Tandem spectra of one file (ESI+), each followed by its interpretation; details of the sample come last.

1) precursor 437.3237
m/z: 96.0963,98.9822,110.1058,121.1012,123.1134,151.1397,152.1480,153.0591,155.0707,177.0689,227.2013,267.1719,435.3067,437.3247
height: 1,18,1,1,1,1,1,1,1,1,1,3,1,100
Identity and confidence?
Ion formula probably C24H46NaO5+. This ion alone may not settle the call. RT = 462 s

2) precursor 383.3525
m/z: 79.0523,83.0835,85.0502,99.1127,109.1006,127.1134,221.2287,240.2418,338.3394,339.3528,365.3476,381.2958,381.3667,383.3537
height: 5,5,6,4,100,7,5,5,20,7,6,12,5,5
annotation: -,-,-,-,C8H13+,-,-,-,-,-,-,-,-,C24H47O3+ (precursor)
Best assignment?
The ion is C24H47O3+. A better scan would help confirm this. Confidence 0.94. RT = 466 s

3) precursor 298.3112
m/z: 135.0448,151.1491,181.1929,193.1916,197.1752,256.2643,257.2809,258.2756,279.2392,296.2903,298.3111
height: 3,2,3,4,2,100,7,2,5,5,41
annotation: -,-,-,-,-,C16H34NO+,-,-,-,-,C19H40NO+ (precursor)
Identity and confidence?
Ion C19H40NO+, likely [M+H]+ of C19H39NO; structure open. A better scan would help confirm this. Confidence 0.80. RT = 469 s

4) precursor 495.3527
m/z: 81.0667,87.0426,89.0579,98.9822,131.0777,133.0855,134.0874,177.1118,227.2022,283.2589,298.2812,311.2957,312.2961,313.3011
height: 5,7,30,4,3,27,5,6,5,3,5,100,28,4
annotation: -,-,-,-,-,-,-,-,-,-,-,C20H39O2+,-,-
What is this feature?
Ion formula probably C24H52N2O6P+. A better scan would help confirm this. Confidence 0.68. RT = 470 s

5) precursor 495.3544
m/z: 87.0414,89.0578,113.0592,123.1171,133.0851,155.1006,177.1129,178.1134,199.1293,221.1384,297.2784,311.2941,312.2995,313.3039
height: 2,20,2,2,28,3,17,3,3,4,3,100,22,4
annotation: -,-,-,-,-,-,-,-,-,-,-,C20H39O2+,-,-
Identity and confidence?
Ion formula probably C24H52N2O6P+. A better scan would help confirm this. Confidence 0.71. RT = 470 s

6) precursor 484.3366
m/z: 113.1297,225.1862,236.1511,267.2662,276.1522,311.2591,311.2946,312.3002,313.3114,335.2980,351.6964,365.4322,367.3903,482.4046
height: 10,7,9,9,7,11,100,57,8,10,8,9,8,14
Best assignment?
No confident match or formula. RT = 471 s

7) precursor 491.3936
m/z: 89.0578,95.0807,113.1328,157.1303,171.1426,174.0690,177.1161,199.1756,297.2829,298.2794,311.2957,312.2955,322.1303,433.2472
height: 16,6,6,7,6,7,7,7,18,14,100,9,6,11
annotation: -,-,C8H17+,-,-,-,-,-,-,-,C20H39O2+,-,-,-
Which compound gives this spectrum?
Ion formula probably C27H55O7+. Confidence 0.65. RT = 471 s.
Candidates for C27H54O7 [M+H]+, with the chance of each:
- 2-[2,3-bis(2-hydroxyethoxy)propoxy]ethyl octadecanoate, CCCCCCCCCCCCCCCCCC(=O)OCCOCC(COCCO)OCCO: 13%
- CCCCCCCCCCCCCCCOCCOCCOCCOCCOCCOC(C)=O: 6%
- CCCCCCCCCCCCCCCOCCOCCOCCOCCOCCC(=O)OC: 3%
- none of these: 78%

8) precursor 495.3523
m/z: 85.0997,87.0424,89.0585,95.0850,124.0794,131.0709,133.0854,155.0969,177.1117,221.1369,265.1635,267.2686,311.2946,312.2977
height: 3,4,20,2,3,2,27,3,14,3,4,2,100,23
annotation: -,-,-,-,-,-,-,-,-,-,-,-,C20H39O2+,-
Annotation?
Ion formula probably C24H52N2O6P+. A better scan would help confirm this. Confidence 0.68. RT = 471 s

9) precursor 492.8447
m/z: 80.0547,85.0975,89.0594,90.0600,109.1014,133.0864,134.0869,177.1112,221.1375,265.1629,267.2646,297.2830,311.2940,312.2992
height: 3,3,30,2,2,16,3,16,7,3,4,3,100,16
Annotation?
Low-mass fragments fit 133.0864 C6H13O3+, 89.0594 C4H9O2+. Commonly read as 133.0864 (polyethylene glycol unit), 89.0594 (polyethylene glycol unit), though other structures fit. RT = 472 s

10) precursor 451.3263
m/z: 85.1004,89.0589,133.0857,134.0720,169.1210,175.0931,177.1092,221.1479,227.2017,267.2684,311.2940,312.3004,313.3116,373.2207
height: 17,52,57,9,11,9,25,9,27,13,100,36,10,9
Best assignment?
Tentative formulas, best first: C23H47O8+ (score 0.32, explains 60%). Low-mass fragments fit 89.0589 C4H9O2+, 85.1004 C6H13+. Commonly read as 89.0589 (polyethylene glycol unit), though other structures fit. RT = 472 s

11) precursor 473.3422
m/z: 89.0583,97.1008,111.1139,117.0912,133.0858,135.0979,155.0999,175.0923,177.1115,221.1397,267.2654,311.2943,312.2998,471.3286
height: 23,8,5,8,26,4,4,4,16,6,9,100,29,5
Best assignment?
Low-mass fragments fit 117.0912 C6H13O2+, 97.1008 C7H13+. RT = 473 s

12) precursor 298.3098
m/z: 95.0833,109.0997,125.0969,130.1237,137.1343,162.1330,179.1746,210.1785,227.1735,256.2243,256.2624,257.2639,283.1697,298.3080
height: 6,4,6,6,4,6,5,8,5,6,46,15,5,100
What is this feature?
Ion C19H40NO+, likely [M+H]+ of C19H39NO; structure open. RT = 474 s

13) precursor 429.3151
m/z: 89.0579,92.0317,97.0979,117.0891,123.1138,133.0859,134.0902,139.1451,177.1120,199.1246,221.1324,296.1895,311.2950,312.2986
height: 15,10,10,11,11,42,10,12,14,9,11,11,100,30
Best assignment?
Low-mass fragments fit 133.0859 C6H13O3+. Commonly read as 133.0859 (polyethylene glycol unit), though other structures fit. RT = 475 s

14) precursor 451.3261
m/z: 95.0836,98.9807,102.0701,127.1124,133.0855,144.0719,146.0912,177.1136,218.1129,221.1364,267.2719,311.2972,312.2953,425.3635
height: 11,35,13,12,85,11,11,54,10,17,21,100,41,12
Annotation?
Low-mass fragments fit 146.0912 C5H12N3O2+, 127.1124 C8H15O+. RT = 475 s

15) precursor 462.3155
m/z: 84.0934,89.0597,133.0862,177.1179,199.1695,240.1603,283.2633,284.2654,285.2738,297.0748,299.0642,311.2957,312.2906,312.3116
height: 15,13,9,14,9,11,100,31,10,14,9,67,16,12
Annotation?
Low-mass fragments fit 133.0862 C6H13O3+, 89.0597 C4H9O2+. RT = 475 s

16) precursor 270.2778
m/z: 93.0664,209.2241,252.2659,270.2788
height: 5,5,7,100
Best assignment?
Ion formula probably C17H36NO+. A better scan would help confirm this. RT = 478 s

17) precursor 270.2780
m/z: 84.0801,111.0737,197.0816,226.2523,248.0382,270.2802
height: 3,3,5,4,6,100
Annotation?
Ion formula probably C17H36NO+. A better scan would help confirm this. RT = 481 s

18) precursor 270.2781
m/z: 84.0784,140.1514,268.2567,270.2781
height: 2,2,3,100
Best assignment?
Ion formula probably C17H36NO+. A better scan would help confirm this. RT = 481 s

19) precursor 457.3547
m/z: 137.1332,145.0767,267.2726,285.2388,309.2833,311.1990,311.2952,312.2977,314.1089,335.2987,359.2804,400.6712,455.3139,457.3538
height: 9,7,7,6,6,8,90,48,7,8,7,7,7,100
annotation: -,-,-,-,-,-,C20H39O2+,-,-,-,C20H39O5+,-,-,C26H49O6+ (precursor)
What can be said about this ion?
Ion formula probably C26H49O6+. A better scan would help confirm this. Confidence 0.82. RT = 482 s

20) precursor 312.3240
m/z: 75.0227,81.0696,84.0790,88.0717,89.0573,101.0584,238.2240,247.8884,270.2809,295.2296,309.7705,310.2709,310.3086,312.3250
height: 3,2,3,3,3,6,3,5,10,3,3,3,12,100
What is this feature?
The ion is C20H42NO+. A better scan would help confirm this. RT = 482 s

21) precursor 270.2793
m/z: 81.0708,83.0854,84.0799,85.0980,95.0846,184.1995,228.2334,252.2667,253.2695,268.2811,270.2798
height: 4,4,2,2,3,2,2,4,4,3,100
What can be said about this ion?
Ion C17H36NO+, likely [M+H]+ of C17H35NO; structure open. RT = 484 s

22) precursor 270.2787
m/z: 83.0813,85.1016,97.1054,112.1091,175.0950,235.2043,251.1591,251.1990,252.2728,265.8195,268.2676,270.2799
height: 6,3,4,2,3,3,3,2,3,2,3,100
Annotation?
Ion formula probably C17H36NO+. RT = 486 s

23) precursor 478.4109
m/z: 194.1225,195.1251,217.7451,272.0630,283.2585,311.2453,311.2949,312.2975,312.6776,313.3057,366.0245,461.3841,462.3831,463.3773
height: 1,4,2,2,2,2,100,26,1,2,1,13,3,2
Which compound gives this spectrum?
The ion is C26H56NO6+. Much of the strong signal is not assigned to this ion. RT = 487 s

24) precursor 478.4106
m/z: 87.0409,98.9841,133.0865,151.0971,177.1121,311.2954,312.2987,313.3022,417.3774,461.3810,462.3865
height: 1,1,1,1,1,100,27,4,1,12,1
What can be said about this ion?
The ion is C26H56NO6+. Much of the strong signal is not assigned to this ion. RT = 488 s

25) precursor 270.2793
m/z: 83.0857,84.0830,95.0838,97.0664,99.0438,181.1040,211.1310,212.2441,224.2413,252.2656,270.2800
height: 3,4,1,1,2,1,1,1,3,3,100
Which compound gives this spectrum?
Ion formula probably C17H36NO+. RT = 490 s

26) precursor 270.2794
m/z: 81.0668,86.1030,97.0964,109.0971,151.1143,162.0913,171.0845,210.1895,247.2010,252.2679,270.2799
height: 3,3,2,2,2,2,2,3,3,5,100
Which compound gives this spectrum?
The ion is C17H36NO+. RT = 491 s

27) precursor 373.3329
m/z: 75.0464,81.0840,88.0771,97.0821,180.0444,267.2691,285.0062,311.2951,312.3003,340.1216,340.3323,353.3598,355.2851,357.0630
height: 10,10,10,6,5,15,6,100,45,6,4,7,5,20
annotation: -,-,-,-,-,C18H35O+,-,C20H39O2+,-,-,-,-,-,-
Identity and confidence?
Ion C22H45O4+, likely [M+H]+ of C22H44O4; structure open. A better scan would help confirm this. Confidence 0.78. RT = 492 s.
Candidates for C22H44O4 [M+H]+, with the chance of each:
- 2-(2-hydroxyethoxy)ethyl octadecanoate, CCCCCCCCCCCCCCCCCC(=O)OCCOCCO: 34%
- 2-(2-hydroxyethoxy)ethyl 16-methylheptadecanoate, CC(C)CCCCCCCCCCCCCCC(=O)OCCOCCO: 8%
- 2-(2-hydroxyethoxy)ethyl 2-octyldecanoate, CCCCCCCCC(CCCCCCCC)C(=O)OCCOCCO: 7%
- none of these: 51%

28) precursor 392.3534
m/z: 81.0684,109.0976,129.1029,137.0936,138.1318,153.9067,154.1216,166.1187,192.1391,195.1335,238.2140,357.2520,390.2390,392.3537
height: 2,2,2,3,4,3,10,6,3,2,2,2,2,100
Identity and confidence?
Ion formula probably C25H46NO2+. RT = 492 s

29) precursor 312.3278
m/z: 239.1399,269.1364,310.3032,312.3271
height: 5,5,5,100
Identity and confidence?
Ion formula probably C20H42NO+. A better scan would help confirm this. RT = 495 s

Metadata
Species: Homo sapiens
Instrument: maXis
Study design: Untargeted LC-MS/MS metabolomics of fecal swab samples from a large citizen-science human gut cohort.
Material: feces
Extract: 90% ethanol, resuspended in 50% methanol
Clinical group: unhealthy (not otherwise specified)
Data set: AmericanGut3K dataset
Keywords: Fecal
Repository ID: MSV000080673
